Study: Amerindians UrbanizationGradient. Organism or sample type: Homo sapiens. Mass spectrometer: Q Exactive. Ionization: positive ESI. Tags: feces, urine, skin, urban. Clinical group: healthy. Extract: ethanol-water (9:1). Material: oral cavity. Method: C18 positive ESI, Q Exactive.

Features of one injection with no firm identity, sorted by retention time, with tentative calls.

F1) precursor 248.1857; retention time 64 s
136.073 999
167.107 514 C10H15O2+
195.102 234
84.960 223
109.065 216 C7H9O+
85.065 212 C5H9O+
207.063 134
224.928 133
185.116 105
203.059 105
125.096 95 C8H13O+
131.086 92 C10H11+
192.911 89
111.080 88 C7H11O+
153.091 87 C9H13O2+
135.080 85 C9H11O+
124.087 82
149.096 81 C10H13O+
187.202 78
107.086 76 C8H11+
105.070 73 C8H9+
213.112 71
95.086 69 C7H11+
161.012 69
121.101 66
243.924 62
187.029 62
137.060 62
-> C12H26NO4+; most likely C12H22O4 as [M+NH4]+. No structure assigned.

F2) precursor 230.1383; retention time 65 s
97.065 999 C6H9O+
114.091 997
86.097 918
116.071 884
115.095 806
113.059 633 C6H9O2+
193.122 631
85.065 611 C5H9O+
167.106 595 C10H15O2+
133.101 574
116.097 566
130.123 559
139.076 539 C8H11O2+
167.070 339 C9H11O3+
107.085 334 C8H11+
153.092 330 C9H13O2+
81.070 302 C6H9+
125.096 300 C8H13O+
99.044 278 C5H7O2+
93.070 272 C7H9+
111.081 235 C7H11O+
84.960 224
149.096 222 C10H13O+
193.086 212
95.086 210 C7H11+
123.081 197 C8H11O+
105.070 195 C8H9+
55.055 192 C4H7+
-> Ion formula probably C11H20NO4+.

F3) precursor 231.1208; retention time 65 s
231.121 999 C9H20NaO5+ (precursor)
97.065 304 C6H9O+
72.081 104
139.075 68 C8H11O2+
111.080 53 C7H11O+
113.060 44 C6H9O2+
208.955 37
84.960 23
167.107 22
129.055 21 C6H9O3+
86.097 21
107.086 19 C8H11+
95.049 19 C6H7O+
81.070 18 C6H9+
139.111 16 C9H15O+
109.065 16 C7H9O+
125.096 16 C8H13O+
95.085 15 C7H11+
55.018 15 C3H3O+
85.065 15 C5H9O+
213.111 15 C9H18NaO4+
153.090 15 C9H13O2+
111.044 14 C6H7O2+
121.101 14
188.037 14
173.096 13
170.027 13
151.075 13
-> [M+Na]+ of C9H20O5; a weak lead is COCCOCCOCCOCCO or something close to it. Another ion of the same compound would help confirm this.
